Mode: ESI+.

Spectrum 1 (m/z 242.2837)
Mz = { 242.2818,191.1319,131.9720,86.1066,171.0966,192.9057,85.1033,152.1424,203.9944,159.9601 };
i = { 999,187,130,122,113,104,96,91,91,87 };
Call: Best ion formula, uncertain: C16H36N+. RT = 700 s

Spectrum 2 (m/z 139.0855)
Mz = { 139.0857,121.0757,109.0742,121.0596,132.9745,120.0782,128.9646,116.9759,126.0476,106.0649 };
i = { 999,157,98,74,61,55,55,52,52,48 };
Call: Composition C7H11N2O+; not identified further. This scan alone may not settle the call. RT = 673 s

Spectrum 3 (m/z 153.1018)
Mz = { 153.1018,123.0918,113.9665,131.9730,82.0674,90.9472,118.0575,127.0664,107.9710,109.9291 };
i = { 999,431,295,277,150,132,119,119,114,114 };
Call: Best ion formula, uncertain: C8H13N2O+. This scan alone may not settle the call. RT = 676 s

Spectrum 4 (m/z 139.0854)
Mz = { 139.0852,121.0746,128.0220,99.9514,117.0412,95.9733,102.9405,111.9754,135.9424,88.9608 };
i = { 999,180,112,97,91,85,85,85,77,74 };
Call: Best ion formula, uncertain: C7H11N2O+. This scan alone may not settle the call. RT = 777 s

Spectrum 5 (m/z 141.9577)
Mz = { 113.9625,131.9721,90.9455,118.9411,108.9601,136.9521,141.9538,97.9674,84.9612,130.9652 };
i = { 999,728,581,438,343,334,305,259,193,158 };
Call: Likely inorganic or metal-containing ion. RT = 772 s

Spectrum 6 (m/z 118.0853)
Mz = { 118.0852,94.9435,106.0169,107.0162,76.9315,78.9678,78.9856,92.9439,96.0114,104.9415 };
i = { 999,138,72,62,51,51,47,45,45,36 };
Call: Best ion formula, uncertain: C5H12NO2+. This scan alone may not settle the call. RT = 699 s

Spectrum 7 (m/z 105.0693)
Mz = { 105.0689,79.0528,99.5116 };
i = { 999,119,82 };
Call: Composition C8H9+; not identified further. This scan alone may not settle the call. RT = 727 s.
Fragment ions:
- 105.0689: precursor
- 79.0528: C6H7+ loss of C2H2

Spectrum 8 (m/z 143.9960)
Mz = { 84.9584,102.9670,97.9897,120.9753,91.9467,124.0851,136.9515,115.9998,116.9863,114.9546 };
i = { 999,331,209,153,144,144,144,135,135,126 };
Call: Likely inorganic or metal-containing ion. This scan alone may not settle the call. RT = 752 s

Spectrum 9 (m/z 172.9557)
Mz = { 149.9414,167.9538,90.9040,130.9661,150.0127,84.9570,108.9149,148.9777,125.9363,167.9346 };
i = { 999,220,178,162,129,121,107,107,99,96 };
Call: Likely inorganic or metal-containing ion. This scan alone may not settle the call. RT = 766 s

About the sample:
Organism listed for the study: Escherichia coli
MS platform: maXis 4G
Extract: solid-phase extraction, methanol eluate
Medium: tryptic soy broth
Material: culture supernatant
Project: AMG Bloom Attack
Accession: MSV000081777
